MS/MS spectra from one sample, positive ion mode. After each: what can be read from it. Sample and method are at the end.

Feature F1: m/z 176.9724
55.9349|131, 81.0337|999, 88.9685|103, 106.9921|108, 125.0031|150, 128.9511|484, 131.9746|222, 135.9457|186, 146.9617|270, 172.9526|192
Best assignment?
Reads as inorganic or metal-containing ion. Estimated probability 0.80. Elutes at 0.6 min.

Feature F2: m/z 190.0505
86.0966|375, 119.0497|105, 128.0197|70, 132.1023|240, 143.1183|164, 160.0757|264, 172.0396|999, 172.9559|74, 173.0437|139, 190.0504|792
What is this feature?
Tentative composition C10H8NO3+. Elutes at 0.6 min.

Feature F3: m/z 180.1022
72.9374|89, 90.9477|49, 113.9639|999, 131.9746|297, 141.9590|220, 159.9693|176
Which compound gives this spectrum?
Reads as inorganic or metal-containing ion. Estimated probability 0.80. Elutes at 0.6 min.

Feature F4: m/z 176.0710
81.0337|999 (C5H5O+ (C5H5NO lost)), 82.0371|61, 106.9921|68, 125.0029|125, 128.9511|160, 135.9458|63, 146.9616|86, 153.9562|49, 158.0030|61, 172.9525|56
What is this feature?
Tentative composition C10H10NO2+. Estimated probability 0.50. Elutes at 0.6 min.

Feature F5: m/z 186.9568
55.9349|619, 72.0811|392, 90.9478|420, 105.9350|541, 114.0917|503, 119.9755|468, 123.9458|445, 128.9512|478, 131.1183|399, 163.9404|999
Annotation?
Reads as inorganic or metal-containing ion. Estimated probability 0.80. Elutes at 0.7 min.

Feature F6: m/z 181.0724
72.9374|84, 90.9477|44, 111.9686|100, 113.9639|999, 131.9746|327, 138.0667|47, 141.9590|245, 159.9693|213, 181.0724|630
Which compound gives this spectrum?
Composition C7H9N4O2+; not identified further. Much of the strong signal is not assigned to this ion. Elutes at 0.6 min.

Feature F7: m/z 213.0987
88.0759|450 (C4H10NO+), 89.0598|78 (C4H9O2+), 100.1123|158, 111.0806|81, 121.1019|83, 126.0556|76 (C6H8NO2+ (C2H5N3O lost)), 141.1392|115, 169.1703|152, 170.0802|245 (C6H10N4O2+•), 185.1038|999 (C7H13N4O2+ (CO lost))
Best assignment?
Tentative composition C8H13N4O3+. Estimated probability 0.65. Elutes at 0.7 min.

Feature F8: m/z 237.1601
72.0811|500 (C4H10N+), 89.0598|157, 90.9767|191, 107.0493|282 (C7H7O+), 133.0863|93, 192.1025|149 (C11H14NO2+ (C2H7N lost)), 213.9233|125, 220.1333|999 (C13H18NO2+ (NH3 lost)), 221.1370|131, 237.1597|454 (precursor)
What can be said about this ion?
[M+H]+ of C13H20N2O2; best candidate, uncertain: N-(4-aminobutyl)-3-(4-hydroxyphenyl)propanimidic acid, NCCCCNC(=O)CCc1ccc(O)cc1. Estimated probability 0.66. Elutes at 0.7 min.
Ranked candidates for C13H20N2O2 [M+H]+: N-(4-aminobutyl)-3-(4-hydroxyphenyl)propanimidic acid, NCCCCNC(=O)CCc1ccc(O)cc1: 66%; none of these: 34%

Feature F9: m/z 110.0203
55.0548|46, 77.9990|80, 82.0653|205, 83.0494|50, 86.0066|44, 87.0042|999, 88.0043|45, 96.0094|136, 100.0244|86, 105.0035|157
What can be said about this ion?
Probably not a sample metabolite as such: magnesium adduct ion, MgC2H4N3O+. Estimated probability 0.91. Elutes at 0.7 min.

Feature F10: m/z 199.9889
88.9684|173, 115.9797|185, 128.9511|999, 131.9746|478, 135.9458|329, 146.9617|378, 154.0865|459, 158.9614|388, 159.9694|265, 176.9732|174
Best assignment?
Reads as inorganic or metal-containing ion. Estimated probability 0.80. Elutes at 0.6 min.

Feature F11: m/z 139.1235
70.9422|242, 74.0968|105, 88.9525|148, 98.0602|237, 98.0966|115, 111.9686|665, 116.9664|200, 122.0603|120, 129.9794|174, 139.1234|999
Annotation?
Tentative composition C8H15N2+. This spectrum alone may not be enough to confirm it. Much of the strong signal is not assigned to this ion. Elutes at 0.7 min.

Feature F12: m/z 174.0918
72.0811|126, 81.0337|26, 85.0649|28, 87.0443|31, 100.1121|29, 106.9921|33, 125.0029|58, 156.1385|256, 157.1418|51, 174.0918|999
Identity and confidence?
Tentative composition C11H12NO+. A better scan would help confirm this. Elutes at 0.6 min.

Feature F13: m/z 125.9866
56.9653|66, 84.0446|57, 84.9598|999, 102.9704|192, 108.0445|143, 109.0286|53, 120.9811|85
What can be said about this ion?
Probably not a sample metabolite as such: calcium adduct ion, CaC3H4NO2+. Estimated probability 0.65. Elutes at 0.6 min.

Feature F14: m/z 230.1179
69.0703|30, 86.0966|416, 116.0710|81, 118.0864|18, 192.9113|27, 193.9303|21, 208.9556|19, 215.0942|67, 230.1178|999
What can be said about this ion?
Likely formula C14H15NO2 ([M+H]+, ion C14H16NO2+). Elutes at 0.7 min.

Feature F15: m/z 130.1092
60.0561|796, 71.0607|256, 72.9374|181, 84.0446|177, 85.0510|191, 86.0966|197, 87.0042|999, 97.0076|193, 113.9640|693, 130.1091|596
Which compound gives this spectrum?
Likely formula C4H11N5 ([M+H]+, ion C4H12N5+). Much of the strong signal is not assigned to this ion. Elutes at 0.6 min.

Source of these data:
Sample origin: Homo sapiens
Mass spectrometer: Q Exactive
Preparation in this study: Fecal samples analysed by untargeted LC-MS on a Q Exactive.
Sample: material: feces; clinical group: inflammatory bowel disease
Data set: IBD Stool Samples Metabolomics
Keywords: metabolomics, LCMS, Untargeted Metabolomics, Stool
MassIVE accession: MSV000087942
